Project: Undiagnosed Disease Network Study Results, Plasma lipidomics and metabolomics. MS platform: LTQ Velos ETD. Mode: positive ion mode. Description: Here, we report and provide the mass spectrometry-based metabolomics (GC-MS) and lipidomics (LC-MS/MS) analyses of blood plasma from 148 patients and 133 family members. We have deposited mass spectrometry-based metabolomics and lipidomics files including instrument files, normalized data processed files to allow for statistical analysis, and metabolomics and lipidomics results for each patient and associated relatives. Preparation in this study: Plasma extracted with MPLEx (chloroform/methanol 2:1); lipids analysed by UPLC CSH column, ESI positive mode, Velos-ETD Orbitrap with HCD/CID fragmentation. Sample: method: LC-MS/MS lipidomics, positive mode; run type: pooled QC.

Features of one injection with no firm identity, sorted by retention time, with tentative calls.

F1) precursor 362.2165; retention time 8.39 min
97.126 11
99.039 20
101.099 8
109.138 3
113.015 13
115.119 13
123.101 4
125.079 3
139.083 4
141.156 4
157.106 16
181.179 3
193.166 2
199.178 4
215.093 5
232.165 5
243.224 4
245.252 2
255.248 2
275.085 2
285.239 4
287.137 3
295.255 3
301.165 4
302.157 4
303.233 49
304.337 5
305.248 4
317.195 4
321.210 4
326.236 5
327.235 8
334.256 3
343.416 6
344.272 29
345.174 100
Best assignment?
The ion is C17H32NO7+. This scan alone may not settle the call.

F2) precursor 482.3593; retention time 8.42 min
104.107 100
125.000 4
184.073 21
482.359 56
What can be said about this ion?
Probably LPC O-16:0, C24H52NO6P, as [M+H]+.
Assigned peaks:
- 104.107 C5H14NO+
- 184.073 C5H15NO4P+
- 482.359 C24H53NO6P+ precursor

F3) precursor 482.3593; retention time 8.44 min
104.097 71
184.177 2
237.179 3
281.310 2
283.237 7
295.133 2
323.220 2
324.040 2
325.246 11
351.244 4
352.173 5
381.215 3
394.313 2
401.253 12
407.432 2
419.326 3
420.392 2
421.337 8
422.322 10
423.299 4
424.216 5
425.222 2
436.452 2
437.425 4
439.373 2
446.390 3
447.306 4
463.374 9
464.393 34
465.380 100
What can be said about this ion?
The ion is C24H53NO6P+. This scan alone may not settle the call. Much of the strong signal is not assigned to this ion.

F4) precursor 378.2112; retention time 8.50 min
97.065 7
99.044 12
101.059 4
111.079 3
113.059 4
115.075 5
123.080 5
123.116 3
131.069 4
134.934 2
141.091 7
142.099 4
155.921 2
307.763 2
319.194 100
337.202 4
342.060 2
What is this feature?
Best ion formula, uncertain: C17H32NO8+. This spectrum alone may not be enough to confirm it. Much of the strong signal is not assigned to this ion.

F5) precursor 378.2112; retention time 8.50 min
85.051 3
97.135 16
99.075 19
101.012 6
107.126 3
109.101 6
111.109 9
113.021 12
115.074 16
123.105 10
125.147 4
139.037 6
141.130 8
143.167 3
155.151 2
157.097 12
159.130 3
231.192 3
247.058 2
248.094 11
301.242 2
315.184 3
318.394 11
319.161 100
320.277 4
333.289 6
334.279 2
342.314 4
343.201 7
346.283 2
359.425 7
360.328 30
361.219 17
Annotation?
Low-mass fragments fit 157.097 C7H13N2O2+, 109.101 C8H13+.

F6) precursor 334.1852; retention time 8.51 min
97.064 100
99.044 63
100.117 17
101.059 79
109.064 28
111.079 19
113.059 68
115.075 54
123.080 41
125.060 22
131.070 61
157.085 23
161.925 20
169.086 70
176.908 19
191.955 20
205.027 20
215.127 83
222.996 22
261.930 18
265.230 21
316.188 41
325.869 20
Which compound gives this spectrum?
Best ion formula, uncertain: C15H28NO7+. This spectrum alone may not be enough to confirm it.
Assigned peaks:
- 97.064 C6H9O+
- 99.044 C5H7O2+
- 101.059 C5H9O2+
- 109.064 C7H9O+
- 113.059 C6H9O2+
- 115.075 C6H11O2+
- 123.080 C8H11O+
- 125.060 C7H9O2+
- 131.070 C6H11O3+
- 157.085 C8H13O3+ loss of C7H15NO4
- 169.086 C9H13O3+ loss of C6H15NO4
- 215.127 C11H19O4+ loss of C4H9NO3

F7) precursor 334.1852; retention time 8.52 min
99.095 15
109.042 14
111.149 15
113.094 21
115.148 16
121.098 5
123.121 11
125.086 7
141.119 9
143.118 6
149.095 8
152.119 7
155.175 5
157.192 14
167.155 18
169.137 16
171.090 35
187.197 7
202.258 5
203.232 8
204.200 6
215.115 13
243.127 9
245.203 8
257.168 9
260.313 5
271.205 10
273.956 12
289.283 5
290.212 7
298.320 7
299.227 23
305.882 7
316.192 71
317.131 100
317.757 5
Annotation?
Low-mass fragments fit 143.118 C7H15N2O+, 115.148 C8H19+.

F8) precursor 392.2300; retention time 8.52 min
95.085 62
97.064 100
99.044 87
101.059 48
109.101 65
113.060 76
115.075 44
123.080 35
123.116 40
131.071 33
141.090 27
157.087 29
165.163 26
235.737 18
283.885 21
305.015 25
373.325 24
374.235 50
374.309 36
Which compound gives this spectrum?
Low-mass fragments fit 165.163 C12H21+, 141.090 C8H13O2+, 123.116 C9H15+, 123.080 C8H11O+, 115.075 C6H11O2+, 113.060 C6H9O2+, 109.101 C8H13+, 101.059 C5H9O2+, 99.044 C5H7O2+, 97.064 C6H9O+, 95.085 C7H11+.

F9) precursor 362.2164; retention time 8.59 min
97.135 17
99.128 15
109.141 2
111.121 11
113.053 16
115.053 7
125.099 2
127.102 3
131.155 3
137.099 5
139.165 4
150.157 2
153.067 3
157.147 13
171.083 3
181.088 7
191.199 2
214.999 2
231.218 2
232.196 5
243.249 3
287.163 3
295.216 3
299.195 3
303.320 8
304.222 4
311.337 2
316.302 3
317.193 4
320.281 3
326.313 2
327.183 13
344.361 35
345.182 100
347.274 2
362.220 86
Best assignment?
The ion is C17H32NO7+. This scan alone may not settle the call.

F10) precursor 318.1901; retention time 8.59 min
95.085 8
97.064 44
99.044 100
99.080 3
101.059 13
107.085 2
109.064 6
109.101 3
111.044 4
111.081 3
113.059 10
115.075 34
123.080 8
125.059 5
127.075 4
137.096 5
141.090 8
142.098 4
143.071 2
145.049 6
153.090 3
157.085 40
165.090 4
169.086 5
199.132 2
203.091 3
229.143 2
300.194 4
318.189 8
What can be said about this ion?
Likely formula C15H24O6 ([M+NH4]+, ion C15H28NO6+).
Assigned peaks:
- 95.085 C7H11+
- 97.064 C6H9O+
- 99.044 C5H7O2+
- 101.059 C5H9O2+
- 109.064 C7H9O+
- 111.044 C6H7O2+
- 113.059 C6H9O2+
- 115.075 C6H11O2+
- 123.080 C8H11O+ loss of C7H17NO5
- 125.059 C7H9O2+ loss of C8H19NO4
- 137.096 C9H13O+ loss of C6H15NO5
- 141.090 C8H13O2+ loss of C7H15NO4
- 145.049 C6H9O4+ loss of C9H19NO2
- 157.085 C8H13O3+ loss of C7H15NO3
- 169.086 C9H13O3+ loss of C6H15NO3
- 318.189 C15H28NO6+ precursor
Ranked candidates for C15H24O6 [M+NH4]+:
- CC=COC1C(C2COC(C)(C)O2)OC2OC(C)(C)OC21, p=11%
- none of these, p=89%

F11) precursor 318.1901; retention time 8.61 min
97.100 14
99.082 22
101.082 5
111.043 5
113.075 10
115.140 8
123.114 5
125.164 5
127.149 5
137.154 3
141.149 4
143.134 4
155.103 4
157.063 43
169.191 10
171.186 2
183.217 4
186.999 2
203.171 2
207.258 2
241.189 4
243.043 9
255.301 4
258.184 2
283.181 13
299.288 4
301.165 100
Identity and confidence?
The ion is C15H28NO6+. This scan alone may not settle the call.

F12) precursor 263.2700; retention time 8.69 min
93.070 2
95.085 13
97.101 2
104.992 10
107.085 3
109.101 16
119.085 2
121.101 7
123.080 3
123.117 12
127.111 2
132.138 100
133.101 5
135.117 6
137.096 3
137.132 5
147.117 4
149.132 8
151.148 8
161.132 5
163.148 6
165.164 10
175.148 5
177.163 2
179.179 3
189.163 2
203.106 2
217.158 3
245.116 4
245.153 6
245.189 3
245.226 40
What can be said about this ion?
Possibly a dimer of the ion at 132.138. Low-mass fragments fit 132.138 C7H18NO+.

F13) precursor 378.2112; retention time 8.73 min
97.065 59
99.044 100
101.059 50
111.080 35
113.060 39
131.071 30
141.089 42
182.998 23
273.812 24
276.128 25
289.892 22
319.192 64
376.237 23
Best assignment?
Best ion formula, uncertain: C17H32NO8+.
Assigned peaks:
- 97.065 C6H9O+
- 99.044 C5H7O2+
- 101.059 C5H9O2+
- 111.080 C7H11O+
- 113.060 C6H9O2+

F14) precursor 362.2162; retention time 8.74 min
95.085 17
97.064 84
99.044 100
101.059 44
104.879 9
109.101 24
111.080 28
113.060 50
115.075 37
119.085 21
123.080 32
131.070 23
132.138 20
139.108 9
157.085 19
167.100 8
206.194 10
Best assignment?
Likely formula C17H28O7 ([M+NH4]+, ion C17H32NO7+).
Assigned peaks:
- 95.085 C7H11+
- 97.064 C6H9O+
- 99.044 C5H7O2+
- 101.059 C5H9O2+
- 109.101 C8H13+
- 111.080 C7H11O+
- 113.060 C6H9O2+
- 115.075 C6H11O2+
- 119.085 C9H11+
- 123.080 C8H11O+
- 131.070 C6H11O3+
- 157.085 C8H13O3+

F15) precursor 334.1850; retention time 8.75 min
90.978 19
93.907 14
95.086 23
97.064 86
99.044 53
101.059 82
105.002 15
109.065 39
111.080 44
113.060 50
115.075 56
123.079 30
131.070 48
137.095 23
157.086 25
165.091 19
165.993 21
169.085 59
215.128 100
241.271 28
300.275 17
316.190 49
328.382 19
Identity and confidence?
Likely formula C15H24O7 ([M+NH4]+, ion C15H28NO7+). This scan alone may not settle the call.
Assigned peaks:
- 95.086 C7H11+
- 97.064 C6H9O+
- 99.044 C5H7O2+
- 101.059 C5H9O2+
- 109.065 C7H9O+
- 111.080 C7H11O+
- 113.060 C6H9O2+
- 115.075 C6H11O2+
- 123.079 C8H11O+
- 131.070 C6H11O3+
- 137.095 C9H13O+ loss of C6H15NO6
- 157.086 C8H13O3+ loss of C7H15NO4
- 165.091 C10H13O2+ loss of C5H15NO5
- 169.085 C9H13O3+ loss of C6H15NO4
- 215.128 C11H19O4+ loss of C4H9NO3

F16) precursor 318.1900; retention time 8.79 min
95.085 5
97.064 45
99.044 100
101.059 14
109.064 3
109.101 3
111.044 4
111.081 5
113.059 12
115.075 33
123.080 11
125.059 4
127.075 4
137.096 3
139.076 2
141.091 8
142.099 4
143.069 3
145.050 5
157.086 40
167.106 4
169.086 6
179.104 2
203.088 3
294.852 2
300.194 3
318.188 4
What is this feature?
Likely formula C15H24O6 ([M+NH4]+, ion C15H28NO6+).
Assigned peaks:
- 95.085 C7H11+
- 97.064 C6H9O+
- 99.044 C5H7O2+
- 101.059 C5H9O2+
- 111.081 C7H11O+
- 113.059 C6H9O2+
- 115.075 C6H11O2+
- 123.080 C8H11O+ loss of C7H17NO5
- 125.059 C7H9O2+ loss of C8H19NO4
- 141.091 C8H13O2+ loss of C7H15NO4
- 145.050 C6H9O4+ loss of C9H19NO2
- 157.086 C8H13O3+ loss of C7H15NO3
- 169.086 C9H13O3+ loss of C6H15NO3
- 318.188 C15H28NO6+ precursor
Ranked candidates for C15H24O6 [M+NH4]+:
- CC=COC1C(C2COC(C)(C)O2)OC2OC(C)(C)OC21, p=11%
- none of these, p=89%
